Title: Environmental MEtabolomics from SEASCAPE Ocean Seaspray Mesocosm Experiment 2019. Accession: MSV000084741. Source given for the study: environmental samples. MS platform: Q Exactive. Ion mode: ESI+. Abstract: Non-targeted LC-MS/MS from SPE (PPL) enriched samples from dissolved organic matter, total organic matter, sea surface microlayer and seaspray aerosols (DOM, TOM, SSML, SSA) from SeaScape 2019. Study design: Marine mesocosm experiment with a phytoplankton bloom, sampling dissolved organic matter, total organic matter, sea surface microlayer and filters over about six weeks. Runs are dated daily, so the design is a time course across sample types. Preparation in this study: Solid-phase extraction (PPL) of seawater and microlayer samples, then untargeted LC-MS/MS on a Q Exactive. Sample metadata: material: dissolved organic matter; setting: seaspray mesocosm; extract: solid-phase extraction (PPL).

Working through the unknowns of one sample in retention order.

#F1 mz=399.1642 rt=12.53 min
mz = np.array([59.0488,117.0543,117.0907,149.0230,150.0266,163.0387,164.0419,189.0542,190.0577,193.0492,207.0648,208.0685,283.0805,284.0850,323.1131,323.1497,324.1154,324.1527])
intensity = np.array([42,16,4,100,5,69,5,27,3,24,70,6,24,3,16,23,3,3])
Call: Ion formula probably C19H27O9+.
Fragment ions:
- 323.1131 = C16H19O7+ (C3H8O2 lost)
- 283.0805 = C13H15O7+
- 207.0648 = C11H11O4+
- 193.0492 = C10H9O4+
- 189.0542 = C11H9O3+
- 163.0387 = C9H7O3+
- 149.0230 = C8H5O3+
- 117.0907 = C6H13O2+
- 117.0543 = C5H9O3+
- 59.0488 = C3H7O+

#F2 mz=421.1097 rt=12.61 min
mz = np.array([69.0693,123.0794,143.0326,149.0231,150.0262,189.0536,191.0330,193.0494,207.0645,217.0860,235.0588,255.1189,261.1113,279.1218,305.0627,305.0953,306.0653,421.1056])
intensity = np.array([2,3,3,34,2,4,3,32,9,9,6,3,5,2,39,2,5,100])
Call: Low-mass fragments fit 69.0693 C5H9+.

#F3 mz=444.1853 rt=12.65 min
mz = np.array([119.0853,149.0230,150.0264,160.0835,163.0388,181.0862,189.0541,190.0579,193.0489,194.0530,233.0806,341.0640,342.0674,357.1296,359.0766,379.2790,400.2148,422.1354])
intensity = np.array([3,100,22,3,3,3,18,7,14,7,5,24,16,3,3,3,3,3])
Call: Ion formula probably C20H30NO10+. This ion alone may not settle the call.
Fragment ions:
- 233.0806 = C13H13O4+
- 193.0489 = C10H9O4+
- 189.0541 = C11H9O3+
- 149.0230 = C8H5O3+
